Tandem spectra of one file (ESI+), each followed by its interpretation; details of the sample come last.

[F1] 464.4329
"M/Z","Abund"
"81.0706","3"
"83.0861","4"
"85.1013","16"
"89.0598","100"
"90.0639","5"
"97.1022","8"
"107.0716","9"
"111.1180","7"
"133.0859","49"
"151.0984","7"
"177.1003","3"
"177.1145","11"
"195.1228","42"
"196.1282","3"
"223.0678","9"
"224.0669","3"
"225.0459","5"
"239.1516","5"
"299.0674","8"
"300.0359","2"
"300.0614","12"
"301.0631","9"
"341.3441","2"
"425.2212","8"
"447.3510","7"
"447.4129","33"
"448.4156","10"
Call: Tentatively 2-[2-[2-(2-octadecoxyethoxy)ethoxy]ethoxy]ethanol, CCCCCCCCCCCCCCCCCCOCCOCCOCCOCCO or a related isomer (C26H54O5, [M+NH4]+). Likely class: Organooxygen compounds. Elutes at 513 s.
Structure candidates for C26H54O5 [M+NH4]+, most likely first: 2-[2-[2-(2-octadecoxyethoxy)ethoxy]ethoxy]ethanol, CCCCCCCCCCCCCCCCCCOCCOCCOCCOCCO: 0.64 | something else: 0.36

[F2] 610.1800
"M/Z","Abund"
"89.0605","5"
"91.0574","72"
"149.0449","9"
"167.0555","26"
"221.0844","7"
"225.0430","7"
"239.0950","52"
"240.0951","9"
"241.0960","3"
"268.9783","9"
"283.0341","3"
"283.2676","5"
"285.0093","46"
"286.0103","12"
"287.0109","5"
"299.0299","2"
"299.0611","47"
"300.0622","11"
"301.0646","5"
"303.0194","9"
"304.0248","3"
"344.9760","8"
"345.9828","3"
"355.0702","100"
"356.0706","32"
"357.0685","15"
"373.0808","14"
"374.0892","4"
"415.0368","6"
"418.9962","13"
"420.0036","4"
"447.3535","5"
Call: Reads as siloxane background ion. Elutes at 429 s.

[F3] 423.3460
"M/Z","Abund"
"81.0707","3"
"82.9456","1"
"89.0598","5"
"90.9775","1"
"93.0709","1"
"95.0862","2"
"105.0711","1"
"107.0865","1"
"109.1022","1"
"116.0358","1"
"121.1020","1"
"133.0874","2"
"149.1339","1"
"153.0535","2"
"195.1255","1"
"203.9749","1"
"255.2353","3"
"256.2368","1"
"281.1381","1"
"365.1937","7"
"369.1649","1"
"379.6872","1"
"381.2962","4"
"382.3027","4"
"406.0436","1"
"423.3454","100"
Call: Losses from the precursor: C3H6 to 381.2962. C24H48NaO4+; most likely C24H48O4 as [M+Na]+. No structure assigned. This scan alone may not settle the call. Elutes at 479 s.

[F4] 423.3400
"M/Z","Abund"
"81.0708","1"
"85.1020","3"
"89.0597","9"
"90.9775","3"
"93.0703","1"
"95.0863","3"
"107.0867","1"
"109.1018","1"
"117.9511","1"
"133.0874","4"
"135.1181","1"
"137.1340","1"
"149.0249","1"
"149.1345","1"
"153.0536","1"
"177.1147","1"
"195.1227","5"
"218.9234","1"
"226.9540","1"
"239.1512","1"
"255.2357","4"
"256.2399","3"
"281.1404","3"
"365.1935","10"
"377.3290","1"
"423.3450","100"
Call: C24H48NaO4+; most likely C24H48O4 as [M+Na]+. No structure assigned. Likely class: Organooxygen compounds. This ion alone may not settle the call. Elutes at 462 s.

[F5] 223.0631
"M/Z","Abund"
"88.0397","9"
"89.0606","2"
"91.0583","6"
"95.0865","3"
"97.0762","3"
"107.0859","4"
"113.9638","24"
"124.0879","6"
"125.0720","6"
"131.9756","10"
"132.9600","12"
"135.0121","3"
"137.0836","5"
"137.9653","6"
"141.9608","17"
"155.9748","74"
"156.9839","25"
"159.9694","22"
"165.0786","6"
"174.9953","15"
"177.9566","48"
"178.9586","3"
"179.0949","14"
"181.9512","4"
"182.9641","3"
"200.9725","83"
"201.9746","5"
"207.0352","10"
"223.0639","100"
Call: Reads as inorganic or metal-containing ion. Elutes at 493 s.

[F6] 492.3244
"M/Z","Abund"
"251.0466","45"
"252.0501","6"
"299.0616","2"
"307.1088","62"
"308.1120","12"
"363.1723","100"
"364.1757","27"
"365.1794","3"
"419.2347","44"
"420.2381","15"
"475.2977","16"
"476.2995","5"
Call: Losses from the precursor: NH3 to 475.2977. [M+NH4]+ of C28H43O4P; best candidate, uncertain: bis(2,4-ditert-butylphenyl) hydrogen phosphate, CC(C)(C)c1ccc(OP(=O)(O)Oc2ccc(C(C)(C)C)cc2C(C)(C)C)c(C(C)(C)C)c1. Likely class: Organic phosphoric acids and derivatives. Elutes at 435 s.
Structure candidates for C28H43O4P [M+NH4]+, most likely first: bis(2,4-ditert-butylphenyl) hydrogen phosphate, CC(C)(C)c1ccc(OP(=O)(O)Oc2ccc(C(C)(C)C)cc2C(C)(C)C)c(C(C)(C)C)c1: 0.64 | bis(2,6-ditert-butylphenyl) hydrogen phosphate, CC(C)(C)c1cccc(C(C)(C)C)c1OP(=O)(O)Oc1c(C(C)(C)C)cccc1C(C)(C)C: 0.04 | bis(3,5-ditert-butylphenyl) hydrogen phosphate, CC(C)(C)c1cc(OP(=O)(O)Oc2cc(C(C)(C)C)cc(C(C)(C)C)c2)cc(C(C)(C)C)c1: 0.03 | something else: 0.29

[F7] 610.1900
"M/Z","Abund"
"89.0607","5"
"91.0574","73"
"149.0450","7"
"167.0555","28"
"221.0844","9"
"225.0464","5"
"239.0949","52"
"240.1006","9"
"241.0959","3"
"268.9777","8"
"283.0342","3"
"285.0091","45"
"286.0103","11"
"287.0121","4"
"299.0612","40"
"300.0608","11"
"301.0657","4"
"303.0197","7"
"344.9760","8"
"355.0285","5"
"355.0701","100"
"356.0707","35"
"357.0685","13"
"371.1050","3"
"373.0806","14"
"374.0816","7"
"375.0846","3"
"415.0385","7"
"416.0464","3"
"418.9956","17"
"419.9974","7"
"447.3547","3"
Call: Reads as siloxane background ion. Elutes at 413 s.

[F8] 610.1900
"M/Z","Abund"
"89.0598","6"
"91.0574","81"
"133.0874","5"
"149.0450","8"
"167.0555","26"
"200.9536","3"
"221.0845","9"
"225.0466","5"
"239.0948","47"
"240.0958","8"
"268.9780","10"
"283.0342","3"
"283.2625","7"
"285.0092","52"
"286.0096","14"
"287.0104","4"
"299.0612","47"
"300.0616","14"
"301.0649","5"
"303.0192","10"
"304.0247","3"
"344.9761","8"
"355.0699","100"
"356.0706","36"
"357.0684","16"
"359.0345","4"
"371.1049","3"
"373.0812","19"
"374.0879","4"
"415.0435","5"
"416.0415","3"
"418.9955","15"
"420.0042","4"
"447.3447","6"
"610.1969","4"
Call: Reads as siloxane background ion. Elutes at 444 s.

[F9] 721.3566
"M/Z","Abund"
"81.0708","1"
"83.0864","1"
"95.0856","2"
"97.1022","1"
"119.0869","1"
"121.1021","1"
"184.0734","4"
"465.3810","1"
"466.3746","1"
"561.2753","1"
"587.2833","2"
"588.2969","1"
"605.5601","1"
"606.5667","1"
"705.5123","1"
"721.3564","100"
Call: By mass alone: 121.1021 C9H13+, 97.1022 C7H13+, 83.0864 C6H11+, 81.0708 C6H9+. No formula scored well. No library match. Elutes at 506 s.

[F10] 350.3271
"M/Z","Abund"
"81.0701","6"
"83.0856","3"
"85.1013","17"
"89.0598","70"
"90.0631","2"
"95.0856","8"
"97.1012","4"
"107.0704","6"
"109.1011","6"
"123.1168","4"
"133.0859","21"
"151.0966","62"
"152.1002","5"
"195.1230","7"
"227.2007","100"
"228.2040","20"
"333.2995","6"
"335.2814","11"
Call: Ion formula C19H44NO4+; adduct and structure open. Likely class: Organooxygen compounds. Elutes at 430 s.

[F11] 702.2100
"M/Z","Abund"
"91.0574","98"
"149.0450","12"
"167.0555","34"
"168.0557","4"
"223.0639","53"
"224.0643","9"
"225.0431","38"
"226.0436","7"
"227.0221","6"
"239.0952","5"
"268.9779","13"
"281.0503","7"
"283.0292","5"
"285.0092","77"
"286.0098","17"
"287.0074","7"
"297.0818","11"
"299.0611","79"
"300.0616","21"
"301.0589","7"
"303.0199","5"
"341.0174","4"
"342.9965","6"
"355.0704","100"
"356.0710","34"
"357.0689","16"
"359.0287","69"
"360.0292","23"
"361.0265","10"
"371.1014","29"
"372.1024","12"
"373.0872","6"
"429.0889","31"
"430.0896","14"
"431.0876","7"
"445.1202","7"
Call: Reads as siloxane background ion. Elutes at 516 s.

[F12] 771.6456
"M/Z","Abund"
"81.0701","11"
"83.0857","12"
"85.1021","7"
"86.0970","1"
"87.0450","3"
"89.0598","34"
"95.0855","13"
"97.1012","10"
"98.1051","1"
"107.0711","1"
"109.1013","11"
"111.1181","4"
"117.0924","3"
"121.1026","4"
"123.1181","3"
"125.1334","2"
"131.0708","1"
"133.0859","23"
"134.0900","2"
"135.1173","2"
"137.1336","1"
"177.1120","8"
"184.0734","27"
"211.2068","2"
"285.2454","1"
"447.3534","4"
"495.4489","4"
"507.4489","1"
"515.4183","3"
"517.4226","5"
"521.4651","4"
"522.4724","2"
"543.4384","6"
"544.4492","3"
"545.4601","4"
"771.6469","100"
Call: By mass alone: 111.1181 C8H15+, 97.1012 C7H13+, 89.0598 C4H9O2+, 85.1021 C6H13+, 83.0857 C6H11+. Commonly read as 89.0598 (polyethylene glycol unit), though other structures fit. No formula scored well. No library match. Elutes at 459 s.

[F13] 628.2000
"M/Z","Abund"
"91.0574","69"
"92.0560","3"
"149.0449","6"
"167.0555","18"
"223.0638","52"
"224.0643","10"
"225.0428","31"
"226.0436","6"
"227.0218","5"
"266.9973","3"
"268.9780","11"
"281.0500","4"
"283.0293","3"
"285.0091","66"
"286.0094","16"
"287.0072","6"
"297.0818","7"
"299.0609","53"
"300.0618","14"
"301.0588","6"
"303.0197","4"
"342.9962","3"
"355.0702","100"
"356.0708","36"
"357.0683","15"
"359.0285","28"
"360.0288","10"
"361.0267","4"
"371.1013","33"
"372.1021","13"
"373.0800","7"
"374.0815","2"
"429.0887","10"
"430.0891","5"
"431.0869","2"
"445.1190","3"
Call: Reads as siloxane background ion. Elutes at 494 s.

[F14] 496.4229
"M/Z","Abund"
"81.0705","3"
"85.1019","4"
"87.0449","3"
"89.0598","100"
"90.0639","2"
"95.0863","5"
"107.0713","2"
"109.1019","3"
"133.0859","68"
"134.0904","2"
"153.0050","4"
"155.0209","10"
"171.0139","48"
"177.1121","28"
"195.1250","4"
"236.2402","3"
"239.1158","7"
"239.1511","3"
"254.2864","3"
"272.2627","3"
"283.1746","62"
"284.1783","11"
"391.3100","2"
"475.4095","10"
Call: C26H58NO7+; most likely C26H54O7 as [M+NH4]+. No structure assigned. Elutes at 442 s.
Structure candidates for C26H54O7 [M+NH4]+, most likely first: 3,6,9,12,15,18-Hexaoxadotriacontan-1-ol, CCCCCCCCCCCCCCOCCOCCOCCOCCOCCOCCO: 0.30 | CCCCCCCCCCCCC(C)OCCOCCOCCOCCOCCOCCO (in silico): 0.07 | something else: 0.63

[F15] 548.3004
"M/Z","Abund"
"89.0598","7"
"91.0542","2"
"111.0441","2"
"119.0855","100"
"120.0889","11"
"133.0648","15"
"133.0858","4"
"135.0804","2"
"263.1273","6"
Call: By mass alone: 89.0598 C4H9O2+. Tentative formulas, best first: C25H46N3O8S+ (97% of fragment height). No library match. Elutes at 451 s.

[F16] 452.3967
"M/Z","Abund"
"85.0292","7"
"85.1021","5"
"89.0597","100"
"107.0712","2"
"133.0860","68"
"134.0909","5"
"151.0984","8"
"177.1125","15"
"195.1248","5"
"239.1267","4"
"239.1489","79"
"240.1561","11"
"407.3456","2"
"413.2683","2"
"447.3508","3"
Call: Likely CCCCCCCCCCCCCCOCCOCCOCCOCCOCCO or a close isomer (C24H50O6, [M+NH4]+). Likely class: Organooxygen compounds. Elutes at 443 s.
Structure candidates for C24H50O6 [M+NH4]+, most likely first: CCCCCCCCCCCCCCOCCOCCOCCOCCOCCO: 0.74 | something else: 0.26

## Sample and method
Instrument: Q Exactive
Sample: run type: blank
Dataset: hair follicles propimycin detection
Repository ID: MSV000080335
